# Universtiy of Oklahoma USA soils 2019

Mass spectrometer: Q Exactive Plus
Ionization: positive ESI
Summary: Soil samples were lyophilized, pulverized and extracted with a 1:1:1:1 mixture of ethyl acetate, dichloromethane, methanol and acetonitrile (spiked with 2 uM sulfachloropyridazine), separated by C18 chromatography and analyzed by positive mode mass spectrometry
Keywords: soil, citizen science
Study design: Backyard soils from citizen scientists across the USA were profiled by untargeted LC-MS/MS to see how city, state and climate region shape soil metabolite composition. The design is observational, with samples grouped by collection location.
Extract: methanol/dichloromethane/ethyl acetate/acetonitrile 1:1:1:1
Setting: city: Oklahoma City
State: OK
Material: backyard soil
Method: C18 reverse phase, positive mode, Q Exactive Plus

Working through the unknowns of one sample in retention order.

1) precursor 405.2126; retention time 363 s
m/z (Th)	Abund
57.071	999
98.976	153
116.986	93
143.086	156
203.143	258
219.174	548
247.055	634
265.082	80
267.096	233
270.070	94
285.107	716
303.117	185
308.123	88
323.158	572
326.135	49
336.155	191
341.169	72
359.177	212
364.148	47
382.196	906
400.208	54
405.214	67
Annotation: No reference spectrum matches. No confident formula. By mass alone: 143.086 C11H11+, 57.071 C4H9+.

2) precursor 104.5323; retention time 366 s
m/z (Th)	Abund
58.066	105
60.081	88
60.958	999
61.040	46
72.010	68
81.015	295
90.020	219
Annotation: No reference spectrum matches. No confident formula.

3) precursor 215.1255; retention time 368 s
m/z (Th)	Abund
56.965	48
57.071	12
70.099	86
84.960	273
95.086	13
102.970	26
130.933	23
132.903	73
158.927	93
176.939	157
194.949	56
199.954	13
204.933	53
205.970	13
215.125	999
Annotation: Likely inorganic or metal-containing ion.

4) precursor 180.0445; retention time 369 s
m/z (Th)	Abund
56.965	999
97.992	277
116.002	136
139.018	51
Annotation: Likely calcium adduct ion: CaC6H10N3O+.

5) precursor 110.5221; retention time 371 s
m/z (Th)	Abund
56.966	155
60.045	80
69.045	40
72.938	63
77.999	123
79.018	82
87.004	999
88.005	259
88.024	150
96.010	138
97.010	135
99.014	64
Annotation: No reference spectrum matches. No confident formula.

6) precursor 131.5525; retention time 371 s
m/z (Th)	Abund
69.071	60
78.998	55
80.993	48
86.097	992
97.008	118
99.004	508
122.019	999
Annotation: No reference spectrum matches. No confident formula.

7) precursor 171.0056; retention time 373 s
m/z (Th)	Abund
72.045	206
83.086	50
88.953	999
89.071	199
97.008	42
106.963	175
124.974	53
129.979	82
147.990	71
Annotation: Best ion formula, uncertain: C8H4NaO3+. Another ion of the same compound would help confirm this. Some main peaks are unassigned, so the spectrum may be mixed.

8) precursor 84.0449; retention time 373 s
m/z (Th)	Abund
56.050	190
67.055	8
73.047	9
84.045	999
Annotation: C4H6NO+; most likely C4H5NO as [M+H]+. No structure assigned. This scan alone may not settle the call.
Fragment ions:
84.045 C4H6NO+ (precursor)
56.050 C3H6N+ (loss of CO)

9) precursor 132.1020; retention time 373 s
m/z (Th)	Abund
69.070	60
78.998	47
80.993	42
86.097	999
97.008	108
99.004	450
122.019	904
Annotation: C6H14NO2+; most likely C6H13NO2 as [M+H]+. No structure assigned. Some main peaks are unassigned, so the spectrum may be mixed.

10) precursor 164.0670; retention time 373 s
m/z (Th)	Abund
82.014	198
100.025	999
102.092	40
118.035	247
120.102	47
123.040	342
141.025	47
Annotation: Likely magnesium adduct ion: MgC6H10N3O+.

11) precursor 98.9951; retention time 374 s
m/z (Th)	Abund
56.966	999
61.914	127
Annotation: Likely inorganic or metal-containing ion. This scan alone may not settle the call.

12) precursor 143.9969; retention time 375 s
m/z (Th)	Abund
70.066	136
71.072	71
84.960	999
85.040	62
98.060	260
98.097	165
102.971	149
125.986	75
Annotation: Likely inorganic or metal-containing ion. This scan alone may not settle the call.

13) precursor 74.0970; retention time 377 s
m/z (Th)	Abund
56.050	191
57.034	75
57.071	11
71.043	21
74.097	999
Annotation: Best ion formula, uncertain: C4H12N+.

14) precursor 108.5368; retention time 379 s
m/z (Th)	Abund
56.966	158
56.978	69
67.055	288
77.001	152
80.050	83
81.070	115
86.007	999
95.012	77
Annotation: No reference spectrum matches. No confident formula.

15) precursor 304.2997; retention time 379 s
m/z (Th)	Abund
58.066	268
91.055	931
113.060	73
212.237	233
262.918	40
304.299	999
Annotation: Tentatively Benzododecinium, CCCCCCCCCCCC[N+](C)(C)Cc1ccccc1 or a related isomer (C21H38N, [M]+). Likely class: Benzene and substituted derivatives.
Possible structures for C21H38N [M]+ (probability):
Benzododecinium, CCCCCCCCCCCC[N+](C)(C)Cc1ccccc1: 0.63
something else: 0.37
Fragment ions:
304.299 C21H38N+ (precursor)
212.237 C14H30N+ (loss of C7H8)
91.055 C7H7+
58.066 C3H8N+

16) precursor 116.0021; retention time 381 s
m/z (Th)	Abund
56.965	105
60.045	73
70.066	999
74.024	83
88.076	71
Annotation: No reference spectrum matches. No confident formula.

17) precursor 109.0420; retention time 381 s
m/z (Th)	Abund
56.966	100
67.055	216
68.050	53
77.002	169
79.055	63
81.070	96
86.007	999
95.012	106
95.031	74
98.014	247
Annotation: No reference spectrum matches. No confident formula.

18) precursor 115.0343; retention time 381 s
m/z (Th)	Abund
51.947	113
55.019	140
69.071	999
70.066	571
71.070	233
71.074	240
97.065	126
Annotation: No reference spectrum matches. No confident formula.

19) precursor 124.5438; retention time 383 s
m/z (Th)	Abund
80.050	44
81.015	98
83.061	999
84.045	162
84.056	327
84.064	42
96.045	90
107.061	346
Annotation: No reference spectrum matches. No confident formula.

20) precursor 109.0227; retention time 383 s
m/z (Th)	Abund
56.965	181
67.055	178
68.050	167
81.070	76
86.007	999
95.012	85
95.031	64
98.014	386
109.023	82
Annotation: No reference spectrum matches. No confident formula.

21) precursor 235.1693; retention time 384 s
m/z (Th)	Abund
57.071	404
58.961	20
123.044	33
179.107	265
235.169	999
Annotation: Tentatively 3,5-Ditert-butyl-4-hydroxybenzaldehyde, CC(C)(C)c1cc(C=O)cc(C(C)(C)C)c1O or a related isomer (C15H22O2, [M+H]+).
Possible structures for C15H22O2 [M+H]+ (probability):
3,5-Ditert-butyl-4-hydroxybenzaldehyde, CC(C)(C)c1cc(C=O)cc(C(C)(C)C)c1O: 0.45
3,5-Di-tert-butylsalicylaldehyde, CC(C)(C)c1cc(C=O)c(O)c(C(C)(C)C)c1: 0.06
something else: 0.49
Fragment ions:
235.169 C15H23O2+ (precursor)
179.107 C11H15O2+ (loss of C4H8)
123.044 C7H7O2+ (loss of C8H16)
57.071 C4H9+ (loss of C11H14O2)

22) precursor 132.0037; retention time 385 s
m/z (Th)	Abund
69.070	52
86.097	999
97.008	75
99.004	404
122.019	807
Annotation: Likely magnesium adduct ion: MgC4H5O2Na+.
